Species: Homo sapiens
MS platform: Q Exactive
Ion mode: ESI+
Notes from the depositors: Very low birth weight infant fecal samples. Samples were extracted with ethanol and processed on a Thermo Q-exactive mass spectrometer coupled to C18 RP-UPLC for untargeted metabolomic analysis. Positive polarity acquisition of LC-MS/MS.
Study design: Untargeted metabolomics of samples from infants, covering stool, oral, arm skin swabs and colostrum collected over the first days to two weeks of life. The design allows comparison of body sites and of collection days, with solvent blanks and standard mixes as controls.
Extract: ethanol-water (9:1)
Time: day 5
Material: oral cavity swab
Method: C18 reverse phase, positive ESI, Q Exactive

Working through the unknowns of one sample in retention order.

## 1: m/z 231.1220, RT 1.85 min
197.1173, int 100
179.1068, int 86
87.0442, int 66 "C4H7O2+"
151.1119, int 47 "C10H15O+ (CH4O4 lost)"
195.1018, int 40 "C11H15O3+ (2 H2O lost)"
107.0856, int 36 "C8H11+"
214.1439, int 35
172.0969, int 34
177.0910, int 32 "C11H13O2+ (3 H2O lost)"
83.0857, int 31 "C6H11+"
213.1123, int 30 "C11H17O4+ (H2O lost)"
137.0962, int 29 "C9H13O+ (C2H6O4 lost)"
196.1331, int 29
111.0805, int 29 "C7H11O+"
Assignment: Ion C11H19O5+, likely [M+H]+ of C11H18O5; structure open. Estimated probability 0.77.
Possible structures for C11H18O5 [M+H]+ (probability): 8-(oxiran-2-ylmethoxy)-8-oxooctanoic acid, O=C(O)CCCCCCC(=O)OCC1CO1 0.12; none of these 0.88

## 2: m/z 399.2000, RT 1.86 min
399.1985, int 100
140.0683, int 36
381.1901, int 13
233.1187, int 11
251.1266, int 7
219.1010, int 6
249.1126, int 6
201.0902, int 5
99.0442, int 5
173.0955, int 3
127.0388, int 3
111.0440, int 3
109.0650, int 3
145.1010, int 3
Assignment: Losses from the precursor: H2O to 381.1901. Low-mass fragments fit 145.1010 C11H13+, 109.0650 C7H9O+. Tentative formulas, best first: C19H28N4NaO4+, score 0.12.

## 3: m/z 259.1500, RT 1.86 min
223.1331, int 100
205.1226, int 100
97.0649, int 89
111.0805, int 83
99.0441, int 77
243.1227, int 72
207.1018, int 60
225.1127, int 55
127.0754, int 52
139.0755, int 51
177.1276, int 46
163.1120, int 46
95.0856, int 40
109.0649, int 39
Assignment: Low-mass fragments fit 95.0856 C7H11+.

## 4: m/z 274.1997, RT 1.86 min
70.0655, int 100
181.0861, int 68
239.1280, int 29
83.0857, int 26 "C6H11+"
99.0442, int 23 "C5H7O2+"
95.0492, int 14 "C6H7O+"
109.0649, int 14 "C7H9O+"
153.0913, int 14
221.1176, int 13
169.0860, int 12
101.0599, int 11 "C5H9O2+"
111.0806, int 11 "C7H11O+"
195.1014, int 11
127.0756, int 11 "C7H11O2+"
Assignment: Best ion formula, uncertain: C14H28NO4+. Estimated probability 0.81.

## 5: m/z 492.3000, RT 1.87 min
87.0442, int 100 "C4H7O2+"
89.0598, int 30 "C4H9O2+"
133.0861, int 22 "C6H13O3+"
181.0496, int 18 "C9H9O4+"
113.0598, int 16 "C6H9O2+"
131.0703, int 11 "C6H11O3+"
181.0853, int 8 "C10H13O3+"
205.0462, int 8
124.0871, int 7
73.0287, int 7 "C3H5O2+"
265.0857, int 6
175.0970, int 5 "C8H15O4+"
155.1178, int 5
157.0861, int 5 "C8H13O3+"
Assignment: [M+NH4]+ of C20H42O12; a weak lead is OCCOCCOCCOCCOCCOOCCOCCOCCOCCOCCO or something close to it. Likely class: Organooxygen compounds. Estimated probability 0.52.
Possible structures for C20H42O12 [M+NH4]+ (probability): OCCOCCOCCOCCOCCOOCCOCCOCCOCCOCCO 0.19; none of these 0.81

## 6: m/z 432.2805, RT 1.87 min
89.0598, int 100 "C4H9O2+ (piece *CCOCCO)"
133.0860, int 61 "C6H13O3+ (piece *CCOCCOCCO)"
177.1123, int 17 "C8H17O4+ (piece *CCOCCOCCOCCO)"
415.2541, int 12 "C18H39O10+ (NH3 lost)"
87.0441, int 5 "C4H7O2+"
90.0631, int 4
134.0893, int 4
221.1383, int 3
416.2576, int 2
131.0704, int 2
371.2285, int 1
73.0651, int 1
178.1161, int 1
327.2002, int 1
Assignment: Likely Nonaethylene glycol, OCCOCCOCCOCCOCCOCCOCCOCCOCCO (C18H38O10, [M+NH4]+). Estimated probability 0.88.
Possible structures for C18H38O10 [M+NH4]+ (probability): Nonaethylene glycol, OCCOCCOCCOCCOCCOCCOCCOCCOCCO 0.88; none of these 0.12

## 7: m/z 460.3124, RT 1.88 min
89.0598, int 100 "C4H9O2+"
133.0861, int 81 "C6H13O3+"
177.1126, int 24 "C8H17O4+"
415.2547, int 22 "C18H39O10+ (C2H7N lost)"
87.0441, int 11 "C4H7O2+"
103.0387, int 7 "C4H7O3+"
99.0440, int 6 "C5H7O2+"
140.0683, int 6
167.1064, int 4
134.0894, int 4
460.3099, int 3 "C20H46NO10+ (precursor)"
95.0490, int 3
90.0631, int 3
371.2250, int 2
Assignment: [M+NH4]+ of C20H42O10; best candidate, uncertain: PEG-10EO, CCOCCOCCOCCOCCOCCOCCOCCOCCOCCO. Estimated probability 0.54.
Possible structures for C20H42O10 [M+NH4]+ (probability): PEG-10EO, CCOCCOCCOCCOCCOCCOCCOCCOCCOCCO 0.54; none of these 0.46

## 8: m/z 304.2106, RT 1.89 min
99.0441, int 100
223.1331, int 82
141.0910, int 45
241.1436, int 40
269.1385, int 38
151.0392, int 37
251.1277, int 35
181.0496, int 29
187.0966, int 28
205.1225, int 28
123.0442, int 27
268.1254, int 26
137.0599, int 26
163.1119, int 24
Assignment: Tentative formulas, best first: C15H30NO5+, score 0.15.

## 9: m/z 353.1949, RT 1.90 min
353.1943, int 100 "C17H30NaO6+ (precursor)"
230.1399, int 8
335.1456, int 4
123.0437, int 4 "C7H7O2+"
131.0705, int 4 "C6H11O3+"
335.1845, int 4 "C17H28NaO5+ (H2O lost)"
99.0439, int 3 "C5H7O2+"
103.0391, int 3 "C4H7O3+"
83.0493, int 2 "C5H7O+"
95.0493, int 1 "C6H7O+"
109.0647, int 1 "C7H9O+"
85.0649, int 1 "C5H9O+"
123.0806, int 1
135.0805, int 1 "C9H11O+"
Assignment: Best ion formula, uncertain: C17H30NaO6+. This scan alone may not settle the call. Estimated probability 0.78.

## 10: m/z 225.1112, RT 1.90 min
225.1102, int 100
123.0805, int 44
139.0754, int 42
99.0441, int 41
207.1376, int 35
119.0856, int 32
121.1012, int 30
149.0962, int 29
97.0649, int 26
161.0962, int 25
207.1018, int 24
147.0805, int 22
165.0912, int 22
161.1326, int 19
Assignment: Losses from the precursor: H2O to 207.1018, C2H4O2 to 165.0912, CH2O2 + H2O to 161.0962. Tentative formulas, best first: C12H17O4+, score 0.86. If C12H17O4+: peaks explained: 207.1018 C12H15O3+, 165.0912 C10H13O2+, 161.0962 C11H13O+, 149.0962 C10H13O+, 147.0805 C10H11O+, 139.0754 C8H11O2+, 121.1012 C9H13+, 119.0856 C9H11+, 99.0441 C5H7O2+, 97.0649 C6H9O+.

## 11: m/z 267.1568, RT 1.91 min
267.1563, int 100 "C13H24NaO4+ (precursor)"
213.1120, int 67
175.0968, int 52 "C8H15O4+ (C5H9Na lost)"
231.1211, int 47
83.0857, int 39 "C6H11+"
125.0598, int 29 "C7H9O2+"
111.0805, int 26 "C7H11O+"
99.0441, int 26 "C5H7O2+"
157.0859, int 18 "C8H13O3+"
249.1116, int 17
249.1481, int 17
221.1538, int 12
191.1069, int 12
203.1436, int 11
Assignment: Best ion formula, uncertain: C13H24NaO4+. This scan alone may not settle the call. Estimated probability 0.75.

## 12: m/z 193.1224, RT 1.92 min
161.0598, int 100
133.0648, int 65 "C9H9O+ (C3H8O lost)"
105.0699, int 63 "C8H9+ (C4H8O2 lost)"
135.0804, int 56 "C9H11O+ (C3H6O lost)"
133.1012, int 48 "C10H13+ (C2H4O2 lost)"
135.0441, int 39 "C8H7O2+ (C4H10 lost)"
193.1223, int 21 "C12H17O2+ (precursor)"
93.0700, int 20 "C7H9+"
175.1117, int 14 "C12H15O+ (H2O lost)"
119.0856, int 14 "C9H11+ (C3H6O2 lost)"
162.0631, int 13
107.0855, int 12 "C8H11+ (C4H6O2 lost)"
83.0857, int 12 "C6H11+"
58.0656, int 11
Assignment: Ion formula C12H17O2+; adduct and structure open. Estimated probability 0.99.

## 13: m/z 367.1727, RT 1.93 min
367.1724, int 100 "C17H28NaO7+ (precursor)"
234.1237, int 6
349.1621, int 5 "C17H26NaO6+ (H2O lost)"
349.2007, int 3
140.0686, int 3
99.0441, int 2 "C5H7O2+"
109.0649, int 2 "C7H9O+"
125.0963, int 2 "C8H13O+"
267.1558, int 2 "C13H24NaO4+"
125.0598, int 2 "C7H9O2+"
189.1124, int 2 "C9H17O4+"
123.0805, int 1
95.0491, int 1 "C6H7O+"
165.0908, int 1 "C10H13O2+"
Assignment: Best ion formula, uncertain: C17H28NaO7+. Estimated probability 0.61.

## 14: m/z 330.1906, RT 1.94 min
163.0755, int 100 "C10H11O2+"
137.0599, int 47 "C8H9O2+"
189.0910, int 33
249.1119, int 31 "C14H17O4+ (C2H11NO2 lost)"
98.9754, int 28
167.0706, int 27 "C9H11O3+"
209.1172, int 26 "C12H17O3+"
320.1022, int 23
99.0443, int 23 "C5H7O2+"
158.9965, int 22
125.0599, int 21 "C7H9O2+"
95.0492, int 19 "C6H7O+"
116.9859, int 18
161.0602, int 18 "C10H9O2+"
Assignment: Ion C16H28NO6+, likely [M+NH4]+ of C16H24O6; structure open. Estimated probability 0.90.

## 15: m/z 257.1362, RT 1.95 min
257.1359, int 100 "C11H22NaO5+ (precursor)"
99.0441, int 67 "C5H7O2+"
111.0805, int 54 "C7H11O+"
223.0969, int 21
117.0547, int 20 "C5H9O3+"
141.0910, int 18 "C8H13O2+"
95.0855, int 17 "C7H11+"
221.1176, int 17
97.0649, int 16 "C6H9O+"
123.0804, int 16
239.1279, int 14
95.0492, int 14 "C6H7O+"
109.0648, int 14 "C7H9O+"
179.1068, int 12 "C11H15O2+ (H7NaO3 lost)"
Assignment: Ion C11H22NaO5+, likely [M+Na]+ of C11H22O5; structure open. Another ion of the same compound would help confirm this. Estimated probability 0.84.

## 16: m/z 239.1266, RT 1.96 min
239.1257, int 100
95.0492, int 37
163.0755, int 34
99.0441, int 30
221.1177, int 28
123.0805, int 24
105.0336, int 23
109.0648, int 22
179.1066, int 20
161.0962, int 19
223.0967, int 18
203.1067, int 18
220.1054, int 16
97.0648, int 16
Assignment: Losses from the precursor: 2 H2O to 203.1067, C2H4O2 to 179.1066. Tentative formulas, best first: C13H19O4+, score 0.87. If right, neutral C13H18O4, [M+H]+. If C13H19O4+: fragment formulas: 223.0967 C12H15O4+, 221.1177 C13H17O3+, 203.1067 C13H15O2+, 179.1066 C11H15O2+, 163.0755 C10H11O2+, 161.0962 C11H13O+, 109.0648 C7H9O+, 105.0336 C7H5O+, 99.0441 C5H7O2+, 97.0648 C6H9O+, 95.0492 C6H7O+. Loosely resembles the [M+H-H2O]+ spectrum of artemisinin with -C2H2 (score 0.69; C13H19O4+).

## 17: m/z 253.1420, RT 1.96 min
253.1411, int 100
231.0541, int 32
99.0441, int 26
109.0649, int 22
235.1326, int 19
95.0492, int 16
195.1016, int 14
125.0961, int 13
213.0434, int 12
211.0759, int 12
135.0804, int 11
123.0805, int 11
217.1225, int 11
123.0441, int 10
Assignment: Losses from the precursor: H2O to 235.1326.

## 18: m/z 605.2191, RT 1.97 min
605.2212, int 100 "C28H38NaO13+ (precursor)"
140.0681, int 11
179.0706, int 10 "C10H11O3+"
321.1303, int 10 "C15H22NaO6+"
181.0496, int 8 "C9H9O4+"
137.0598, int 8 "C8H9O2+"
161.0599, int 4 "C10H9O2+"
323.1461, int 4 "C15H24NaO6+"
151.0390, int 3 "C8H7O3+"
167.0703, int 3 "C9H11O3+"
351.1788, int 3
307.1500, int 3 "C24H19+"
397.1273, int 3 "C20H22NaO7+"
193.0863, int 3 "C11H13O3+"
Assignment: Ion formula C28H38NaO13+; adduct and structure open. Estimated probability 0.96.

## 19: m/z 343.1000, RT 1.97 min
181.0497, int 100 "C9H9O4+"
163.0755, int 19 "C10H11O2+"
105.0336, int 13 "C7H5O+"
182.0530, int 11
81.0337, int 8 "C5H5O+"
325.0919, int 6 "C15H17O8+ (H2O lost)"
155.0706, int 6 "C8H11O3+"
140.0470, int 5
99.0441, int 5 "C5H7O2+"
109.0285, int 4 "C6H5O2+"
85.0285, int 4 "C4H5O2+"
95.0491, int 4 "C6H7O+"
69.0338, int 4
109.0650, int 4
Assignment: Best ion formula, uncertain: C15H19O9+. Estimated probability 0.67.
Possible structures (probability): COc1cc(C(=O)OCC2OC(O)C(O)C(O)C2O)cc(OC)c1O as [M+H-H2O]+ 0.44; Benzoic acid + 1O, 2MeO, O-Hex, COc1cc(C(=O)OC2OC(CO)C(O)C(O)C2O)cc(OC)c1O as [M+H-H2O]+ 0.05; COc1cc2cc(OC)c1OC1OC(COC2=O)C(O)C(O)C1O as [M+H]+ 0.03; none of these 0.48

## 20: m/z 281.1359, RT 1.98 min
281.1355, int 100 "C13H22NaO5+ (precursor)"
263.1258, int 10 "C13H20NaO4+ (H2O lost)"
99.0441, int 4 "C5H7O2+"
217.0749, int 4
221.1159, int 2 "C11H18NaO3+ (C2H4O2 lost)"
109.0649, int 2 "C7H9O+"
123.0805, int 2
95.0492, int 2 "C6H7O+"
221.0792, int 2 "C10H14NaO4+ (C3H8O lost)"
264.1277, int 2
71.0495, int 2 "C4H7O+"
135.0807, int 2 "C9H11O+"
177.0913, int 2 "C11H13O2+"
235.0847, int 2
Assignment: Ion C13H22NaO5+, likely [M+Na]+ of C13H22O5; structure open. This scan alone may not settle the call. Estimated probability 0.76.

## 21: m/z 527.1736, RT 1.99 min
181.0496, int 100 "C9H9O4+"
151.0391, int 38 "C8H7O3+"
185.0810, int 12 "C9H13O4+"
182.0531, int 8
199.0601, int 6 "C9H11O5+"
169.0495, int 6 "C8H9O4+"
153.0547, int 6 "C8H9O3+"
155.0703, int 4 "C8H11O3+"
140.0685, int 4
325.0912, int 4
295.0810, int 4
323.1457, int 4
81.0336, int 3
140.0469, int 3
Assignment: Ion C24H31O13+, likely [M+H]+ of C24H30O13; structure open. This scan alone may not settle the call. Estimated probability 0.85.

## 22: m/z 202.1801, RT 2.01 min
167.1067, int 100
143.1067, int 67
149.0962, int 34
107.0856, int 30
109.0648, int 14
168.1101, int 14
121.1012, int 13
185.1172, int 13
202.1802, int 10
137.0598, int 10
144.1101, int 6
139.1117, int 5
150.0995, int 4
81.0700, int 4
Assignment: Ion formula C11H24NO2+; adduct and structure open. Some main peaks are unassigned, so the spectrum may be mixed.

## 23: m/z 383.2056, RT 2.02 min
383.2054, int 100 "C18H32NaO7+ (precursor)"
365.1946, int 12 "C18H30NaO6+ (H2O lost)"
123.0419, int 5 "C5H8NaO2+"
99.0441, int 4 "C5H7O2+"
163.0744, int 4
109.0648, int 3 "C7H9O+"
140.0687, int 3
325.1616, int 3 "C15H26NaO6+ (C3H6O lost)"
95.0492, int 2 "C6H7O+"
267.1572, int 2 "C13H24NaO4+"
206.0923, int 2
366.1985, int 2
251.1255, int 2 "C12H20NaO4+"
131.0495, int 2 "C9H7O+"
Assignment: Best ion formula, uncertain: C18H32NaO7+. This scan alone may not settle the call. Estimated probability 0.73.

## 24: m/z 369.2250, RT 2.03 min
369.2263, int 100 "C20H33O6+ (precursor)"
351.2158, int 6 "C20H31O5+ (H2O lost)"
99.0441, int 3 "C5H7O2+"
351.1786, int 3
109.0651, int 2 "C7H9O+"
352.2202, int 2
123.0805, int 2
83.0494, int 2 "C5H7O+"
125.0589, int 1 "C7H9O2+"
183.1018, int 1 "C10H15O3+"
95.0492, int 1 "C6H7O+"
85.0651, int 1 "C5H9O+"
165.0911, int 1 "C10H13O2+"
135.0808, int 1 "C9H11O+"
Assignment: Best ion formula, uncertain: C20H33O6+. Possibly formed in the source. Estimated probability 0.80.

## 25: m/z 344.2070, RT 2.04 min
181.0497, int 100 "C9H9O4+"
163.0755, int 20 "C10H11O2+"
99.0441, int 14 "C5H7O2+"
182.0531, int 13
105.0336, int 13 "C7H5O+"
81.0337, int 8 "C5H5O+"
140.0471, int 6
85.0285, int 6 "C4H5O2+"
95.0492, int 6 "C6H7O+"
155.0705, int 6 "C8H11O3+"
69.0338, int 6 "C4H5O+"
281.1382, int 5 "C15H21O5+ (C2H9NO lost)"
325.0916, int 5
109.0649, int 4 "C7H9O+"
Assignment: Best ion formula, uncertain: C17H30NO6+. Estimated probability 0.56.

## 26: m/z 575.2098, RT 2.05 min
575.2102, int 100 "C27H36NaO12+ (precursor)"
307.1508, int 53 "C15H24NaO5+"
291.1201, int 41 "C14H20NaO5+"
308.1543, int 8
292.1225, int 6
181.0493, int 6 "C9H9O4+"
167.0694, int 6
307.1167, int 5
250.1164, int 3
133.0860, int 2 "C6H13O3+"
251.1202, int 2
137.0592, int 2
192.0773, int 2
151.0391, int 2
Assignment: [M+Na]+ of C27H36O12; a weak lead is Lyoniside, COc1cc(C2c3c(cc(OC)c(O)c3OC)CC(CO)C2COC2OCC(O)C(O)C2O)cc(OC)c1O or something close to it. Estimated probability 0.58.
Possible structures for C27H36O12 [M+Na]+ (probability): Lyoniside, COc1cc(C2c3c(cc(OC)c(O)c3OC)CC(CO)C2COC2OCC(O)C(O)C2O)cc(OC)c1O 0.18; COc1cc(C2c3c(cc(OC)c(OC4OCC(O)C(O)C4O)c3OC)CC(CO)C2CO)cc(OC)c1O 0.05; none of these 0.77

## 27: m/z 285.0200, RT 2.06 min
156.0114, int 100 "C6H6NO2S+"
141.0910, int 36
108.0444, int 31 "C6H6NO+"
92.0495, int 16 "C6H6N+"
123.0804, int 15
285.0203, int 13 "C10H10ClN4O2S+ (precursor)"
95.0855, int 8
157.0150, int 7
129.0546, int 6
70.0654, int 5 "C4H8N+"
81.0700, int 3
130.0167, int 3
68.0498, int 3
112.0870, int 3
Assignment: [M+H]+ of C10H9ClN4O2S; best candidate, uncertain: Sulfachloropyridazine, Nc1ccc(S(=O)(=O)Nc2ccc(Cl)nn2)cc1. Likely class: Benzene and substituted derivatives. Estimated probability 0.50.
Possible structures for C10H9ClN4O2S [M+H]+ (probability): Sulfachloropyridazine, Nc1ccc(S(=O)(=O)Nc2ccc(Cl)nn2)cc1 0.50; Sulfaclozine, Nc1ccc(S(=O)(=O)Nc2cncc(Cl)n2)cc1 0.13; none of these 0.37

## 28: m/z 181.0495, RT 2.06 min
181.0495, int 100 "C9H9O4+ (precursor)"
171.0652, int 20
65.0389, int 8 "C5H5+"
85.0285, int 6 "C4H5O2+ (C5H4O2 lost)"
110.0362, int 5 "C6H6O2+•"
135.0804, int 5
97.0648, int 4 "C6H9O+ (C3O3 lost)"
125.0597, int 4 "C7H9O2+ (C2O2 lost)"
142.0262, int 4 "C6H6O4+•"
111.0443, int 4 "C6H7O2+ (C3H2O2 lost)"
67.0545, int 4 "C5H7+"
95.0492, int 3 "C6H7O+ (C3H2O3 lost)"
121.1012, int 3
163.0754, int 3
Assignment: Ion formula C9H9O4+; adduct and structure open. Possibly formed in the source. Estimated probability 1.00.

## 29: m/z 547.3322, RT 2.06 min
89.0598, int 100 "C4H9O2+ (piece *CCOCCO)"
133.0860, int 51 "C6H13O3+ (piece *CCOCCOCCO)"
87.0441, int 12 "C4H7O2+"
177.1123, int 11 "C8H17O4+ (piece *CCOCCOCCOCCO)"
99.0442, int 10 "C5H7O2+"
181.0495, int 6 "C9H9O4+"
205.0469, int 5
447.3462, int 4
90.0632, int 3
291.1201, int 3
134.0896, int 3
73.0650, int 3
131.0705, int 2
107.0703, int 2
Assignment: Likely dodecaethylene glycol, OCCOCCOCCOCCOCCOCCOCCOCCOCCOCCOCCOCCO (C24H50O13, [M+H]+). Estimated probability 0.83.
Possible structures for C24H50O13 [M+H]+ (probability): dodecaethylene glycol, OCCOCCOCCOCCOCCOCCOCCOCCOCCOCCOCCOCCO 0.83; none of these 0.17
